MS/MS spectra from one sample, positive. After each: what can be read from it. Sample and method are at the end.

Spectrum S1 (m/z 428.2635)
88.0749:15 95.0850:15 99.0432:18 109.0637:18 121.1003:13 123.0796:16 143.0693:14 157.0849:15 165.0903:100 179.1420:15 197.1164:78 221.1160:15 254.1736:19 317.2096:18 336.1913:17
Tentative composition C22H38NO7+. Confidence 0.58. Eluted at 7.5 min.
Peak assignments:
  336.1913 = C19H28O5+•
  317.2096 = C20H29O3+ (C2H9NO4 lost)
  254.1736 = C14H24NO3+ (C8H14O4 lost)
  221.1160 = C13H17O3+
  197.1164 = C11H17O3+
  179.1420 = C12H19O+
  165.0903 = C10H13O2+
  157.0849 = C8H13O3+
  143.0693 = C7H11O3+
  123.0796 = C8H11O+
  121.1003 = C9H13+
  109.0637 = C7H9O+
  99.0432 = C5H7O2+
  95.0850 = C7H11+

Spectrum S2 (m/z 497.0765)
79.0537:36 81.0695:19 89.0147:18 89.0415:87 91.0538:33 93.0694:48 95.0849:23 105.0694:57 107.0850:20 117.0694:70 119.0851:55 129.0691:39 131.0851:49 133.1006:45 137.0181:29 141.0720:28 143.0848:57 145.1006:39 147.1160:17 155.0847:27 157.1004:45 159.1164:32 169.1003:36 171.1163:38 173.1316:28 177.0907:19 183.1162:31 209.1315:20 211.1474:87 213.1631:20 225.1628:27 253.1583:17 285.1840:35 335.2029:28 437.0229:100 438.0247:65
Fragments with one fitting formula: 173.1316 C13H17+, 171.1163 C13H15+, 169.1003 C13H13+, 159.1164 C12H15+, 157.1004 C12H13+, 155.0847 C12H11+, 147.1160 C11H15+, 145.1006 C11H13+, 143.0848 C11H11+, 133.1006 C10H13+, 131.0851 C10H11+, 129.0691 C10H9+, 119.0851 C9H11+, 117.0694 C9H9+, 107.0850 C8H11+, 105.0694 C8H9+, 95.0849 C7H11+, 93.0694 C7H9+, 91.0538 C7H7+, 81.0695 C6H9+, 79.0537 C6H7+. Possible markers: 91.0538 (benzyl or tropylium). Eluted at 7.6 min.

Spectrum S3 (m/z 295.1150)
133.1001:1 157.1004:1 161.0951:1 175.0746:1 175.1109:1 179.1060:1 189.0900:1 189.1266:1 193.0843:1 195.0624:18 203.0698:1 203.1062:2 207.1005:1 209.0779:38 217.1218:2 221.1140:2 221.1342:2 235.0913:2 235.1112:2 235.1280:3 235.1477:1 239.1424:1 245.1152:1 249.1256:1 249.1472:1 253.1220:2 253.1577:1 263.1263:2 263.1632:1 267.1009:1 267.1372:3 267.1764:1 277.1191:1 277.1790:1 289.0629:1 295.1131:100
Likely formula C13H20O6 ([M+Na]+, ion C13H20NaO6+). Confidence 0.77. Eluted at 7.6 min.
Peak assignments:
  295.1131 = C13H20NaO6+ (precursor)
  221.1140 = C11H18NaO3+ (C2H2O3 lost)
  209.0779 = C9H14NaO4+ (C4H6O2 lost)
  203.1062 = C13H15O2+ (H5NaO4 lost)
  195.0624 = C8H12NaO4+ (C5H8O2 lost)

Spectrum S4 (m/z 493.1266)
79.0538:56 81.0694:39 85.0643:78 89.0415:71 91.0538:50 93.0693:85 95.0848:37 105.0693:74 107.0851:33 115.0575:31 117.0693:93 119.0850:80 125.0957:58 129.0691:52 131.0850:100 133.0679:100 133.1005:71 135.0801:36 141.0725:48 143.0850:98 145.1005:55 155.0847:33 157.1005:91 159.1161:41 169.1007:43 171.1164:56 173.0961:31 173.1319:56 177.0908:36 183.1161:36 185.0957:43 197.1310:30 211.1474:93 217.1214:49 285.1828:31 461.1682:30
Fragments with one fitting formula: 173.1319 C13H17+, 171.1164 C13H15+, 169.1007 C13H13+, 159.1161 C12H15+, 157.1005 C12H13+, 155.0847 C12H11+, 145.1005 C11H13+, 143.0850 C11H11+, 135.0801 C9H11O+, 133.1005 C10H13+, 131.0850 C10H11+, 129.0691 C10H9+, 125.0957 C8H13O+, 119.0850 C9H11+, 117.0693 C9H9+, 107.0851 C8H11+, 105.0693 C8H9+, 95.0848 C7H11+, 93.0693 C7H9+, 91.0538 C7H7+, 85.0643 C5H9O+, 81.0694 C6H9+, 79.0538 C6H7+. Possible markers: 91.0538 (benzyl or tropylium). Ranked ion formulas (unconfirmed): C22H25N2O9S+ (100% of fragment height). Eluted at 7.6 min.

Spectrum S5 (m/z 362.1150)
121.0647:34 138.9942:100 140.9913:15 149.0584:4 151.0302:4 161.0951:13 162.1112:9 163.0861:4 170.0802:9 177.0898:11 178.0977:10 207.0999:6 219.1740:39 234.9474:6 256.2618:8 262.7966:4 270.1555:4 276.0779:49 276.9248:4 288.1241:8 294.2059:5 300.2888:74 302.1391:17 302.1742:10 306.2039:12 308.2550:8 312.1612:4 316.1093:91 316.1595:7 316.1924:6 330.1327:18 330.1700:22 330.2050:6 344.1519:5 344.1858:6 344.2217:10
Likely bezafibrate, CC(C)(Oc1ccc(CCNC(=O)c2ccc(Cl)cc2)cc1)C(=O)O (C19H20ClNO4, [M+H]+). Class: Benzene and substituted derivatives. This scan alone may not settle the call. Confidence 0.78. Eluted at 7.6 min.
Candidates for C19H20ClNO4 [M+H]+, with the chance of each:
  0.78 bezafibrate, CC(C)(Oc1ccc(CCNC(=O)c2ccc(Cl)cc2)cc1)C(=O)O
  0.06 2-[4-[2-[(4-chlorobenzoyl)amino]ethyl]phenoxy]butanoic acid, CCC(Oc1ccc(CCNC(=O)c2ccc(Cl)cc2)cc1)C(=O)O
  0.16 other
Peak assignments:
  316.1093 = C18H19ClNO2+ (CH2O2 lost)
  276.0779 = C15H15ClNO2+ (C4H6O2 lost)
  207.0999 = C12H15O3+ (C7H6ClNO lost)
  177.0898 = C11H13O2+ (C8H8ClNO2 lost)
  170.0802 = C8H12NO3+ (C11H9ClO lost)
  162.1112 = C7H16NO3+
  161.0951 = C11H13O+
  138.9942 = C7H4ClO+
  121.0647 = C8H9O+

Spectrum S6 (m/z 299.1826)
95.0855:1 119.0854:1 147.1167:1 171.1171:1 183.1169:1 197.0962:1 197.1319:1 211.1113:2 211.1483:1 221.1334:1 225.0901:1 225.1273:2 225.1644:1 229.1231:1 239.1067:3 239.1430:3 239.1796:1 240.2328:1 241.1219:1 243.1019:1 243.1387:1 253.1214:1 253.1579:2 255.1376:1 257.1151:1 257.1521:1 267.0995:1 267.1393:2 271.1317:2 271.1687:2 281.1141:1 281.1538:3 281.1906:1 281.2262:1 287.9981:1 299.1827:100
Likely calcium adduct ion: CaC14H31N2S+. Confidence 0.62. Eluted at 7.7 min.

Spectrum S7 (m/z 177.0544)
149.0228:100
Tentatively Monoethyl phthalate, CCOC(=O)c1ccccc1C(=O)O (C10H10O4, [M+H-H2O]+). Confidence 0.63. Eluted at 7.7 min.
Candidates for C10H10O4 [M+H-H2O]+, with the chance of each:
  0.63 Monoethyl phthalate, CCOC(=O)c1ccccc1C(=O)O
  0.37 other
Peak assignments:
  149.0228 = C8H5O3+ (C2H4 lost)

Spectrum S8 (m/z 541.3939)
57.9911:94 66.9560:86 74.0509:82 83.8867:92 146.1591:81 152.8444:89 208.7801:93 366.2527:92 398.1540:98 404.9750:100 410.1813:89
Tentative composition C27H57O10+. This scan alone may not settle the call. Eluted at 7.8 min.

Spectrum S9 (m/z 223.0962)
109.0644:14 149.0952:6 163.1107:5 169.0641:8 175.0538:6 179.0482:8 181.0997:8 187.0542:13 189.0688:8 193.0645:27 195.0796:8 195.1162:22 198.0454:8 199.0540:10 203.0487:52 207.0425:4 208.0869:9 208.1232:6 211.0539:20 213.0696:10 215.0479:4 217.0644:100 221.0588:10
Composition C12H15O4+; not identified further. This scan alone may not settle the call. Eluted at 7.8 min.

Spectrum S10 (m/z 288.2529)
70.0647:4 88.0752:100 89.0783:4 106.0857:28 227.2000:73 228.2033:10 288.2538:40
Tentatively Lauryl diethanolamide, CCCCCCCCCCCC(=O)N(CCO)CCO or a related isomer (C16H33NO3, [M+H]+). Class: Fatty Acyls. Confidence 0.61. Eluted at 7.9 min.
Candidates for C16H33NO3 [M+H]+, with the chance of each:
  0.61 Lauryl diethanolamide, CCCCCCCCCCCC(=O)N(CCO)CCO
  0.06 2-(2-hydroxyethylamino)ethyl dodecanoate, CCCCCCCCCCCC(=O)OCCNCCO
  0.33 other
Peak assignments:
  288.2538 = C16H34NO3+ (precursor)
  227.2000 = C14H27O2+ (C2H7NO lost)
  106.0857 = C4H12NO2+ (C12H22O lost)
  88.0752 = C4H10NO+
  70.0647 = C4H8N+

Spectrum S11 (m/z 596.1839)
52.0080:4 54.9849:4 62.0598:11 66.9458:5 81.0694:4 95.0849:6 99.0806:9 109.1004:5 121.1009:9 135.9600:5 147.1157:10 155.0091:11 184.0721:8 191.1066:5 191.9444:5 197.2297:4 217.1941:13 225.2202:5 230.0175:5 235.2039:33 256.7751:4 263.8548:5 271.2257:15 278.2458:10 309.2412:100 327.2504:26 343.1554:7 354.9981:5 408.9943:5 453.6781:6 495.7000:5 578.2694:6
Fragments with one fitting formula: 147.1157 C11H15+, 121.1009 C9H13+, 109.1004 C8H13+, 95.0849 C7H11+, 62.0598 C2H8NO+. Eluted at 7.9 min.

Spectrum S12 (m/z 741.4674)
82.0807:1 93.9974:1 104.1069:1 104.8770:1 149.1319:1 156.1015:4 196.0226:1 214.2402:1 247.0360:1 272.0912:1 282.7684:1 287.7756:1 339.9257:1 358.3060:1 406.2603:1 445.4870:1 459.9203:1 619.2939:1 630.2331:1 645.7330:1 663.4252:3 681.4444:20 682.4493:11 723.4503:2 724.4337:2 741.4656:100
Neutral losses: C2H4O2 to 681.4444. Fragments with one fitting formula: 156.1015 C8H14NO2+. Eluted at 7.9 min.

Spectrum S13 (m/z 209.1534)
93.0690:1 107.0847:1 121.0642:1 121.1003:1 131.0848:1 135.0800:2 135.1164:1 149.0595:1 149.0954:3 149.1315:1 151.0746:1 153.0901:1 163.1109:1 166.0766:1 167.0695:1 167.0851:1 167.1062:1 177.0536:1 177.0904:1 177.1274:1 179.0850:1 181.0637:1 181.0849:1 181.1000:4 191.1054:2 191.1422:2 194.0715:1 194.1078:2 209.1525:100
Likely formula C13H20O2 ([M+H]+, ion C13H21O2+). Confidence 0.82. Eluted at 8.0 min.
Peak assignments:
  209.1525 = C13H21O2+ (precursor)
  191.1422 = C13H19O+ (H2O lost)
  177.1274 = C12H17O+ (CH4O lost)
  167.1062 = C10H15O2+ (C3H6 lost)
  163.1109 = C11H15O+ (C2H6O lost)
  153.0901 = C9H13O2+ (C4H8 lost)
  151.0746 = C9H11O2+ (C4H10 lost)
  149.1315 = C11H17+ (C2H4O2 lost)
  149.0954 = C10H13O+ (C3H8O lost)
  135.1164 = C10H15+ (C3H6O2 lost)
  135.0800 = C9H11O+ (C4H10O lost)
  131.0848 = C10H11+ (C3H10O2 lost)
  121.1003 = C9H13+ (C4H8O2 lost)
  121.0642 = C8H9O+ (C5H12O lost)
  107.0847 = C8H11+ (C5H10O2 lost)
  93.0690 = C7H9+ (C6H12O2 lost)

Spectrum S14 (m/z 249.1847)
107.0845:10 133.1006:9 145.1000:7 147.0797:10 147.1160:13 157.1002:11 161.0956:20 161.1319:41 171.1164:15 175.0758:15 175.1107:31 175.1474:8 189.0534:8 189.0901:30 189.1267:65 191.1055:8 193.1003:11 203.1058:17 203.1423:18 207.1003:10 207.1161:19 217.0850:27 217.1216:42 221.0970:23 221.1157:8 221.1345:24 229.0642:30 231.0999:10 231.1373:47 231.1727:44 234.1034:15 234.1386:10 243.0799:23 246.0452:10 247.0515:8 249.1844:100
Likely formula C16H24O2 ([M+H]+, ion C16H25O2+). Eluted at 8.0 min.

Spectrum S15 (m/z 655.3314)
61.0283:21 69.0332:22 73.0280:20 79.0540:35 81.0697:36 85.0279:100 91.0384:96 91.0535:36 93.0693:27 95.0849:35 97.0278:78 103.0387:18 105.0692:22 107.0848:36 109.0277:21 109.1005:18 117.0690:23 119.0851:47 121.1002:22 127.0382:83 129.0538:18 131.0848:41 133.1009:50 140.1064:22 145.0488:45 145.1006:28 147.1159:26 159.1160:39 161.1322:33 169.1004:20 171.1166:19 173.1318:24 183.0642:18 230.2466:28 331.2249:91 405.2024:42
Tentative composition C33H51O13+. Eluted at 8.0 min.
Peak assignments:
  331.2249 = C21H31O3+
  183.0642 = C9H11O4+
  173.1318 = C13H17+
  171.1166 = C13H15+
  169.1004 = C13H13+
  161.1322 = C12H17+
  159.1160 = C12H15+
  147.1159 = C11H15+
  145.1006 = C11H13+
  145.0488 = C6H9O4+
  133.1009 = C10H13+
  131.0848 = C10H11+
  129.0538 = C6H9O3+
  127.0382 = C6H7O3+
  121.1002 = C9H13+
  119.0851 = C9H11+
  117.0690 = C9H9+
  109.1005 = C8H13+
  109.0277 = C6H5O2+
  107.0848 = C8H11+
  105.0692 = C8H9+
  103.0387 = C4H7O3+
  97.0278 = C5H5O2+
  95.0849 = C7H11+
  93.0693 = C7H9+
  91.0535 = C7H7+
  91.0384 = C3H7O3+
  85.0279 = C4H5O2+
  81.0697 = C6H9+
  79.0540 = C6H7+
  73.0280 = C3H5O2+
  69.0332 = C4H5O+
  61.0283 = C2H5O2+

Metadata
Source given for the study: environmental samples
Mass spectrometer: LTQ Orbitrap Elite
Extract: PPL solid-phase extraction
Material: seawater or river water
Site: Border Field
Setting: surf zone
Method: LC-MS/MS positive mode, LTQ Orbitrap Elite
Latitude and longitude as deposited: 32.54 N, 117.13 W
Title: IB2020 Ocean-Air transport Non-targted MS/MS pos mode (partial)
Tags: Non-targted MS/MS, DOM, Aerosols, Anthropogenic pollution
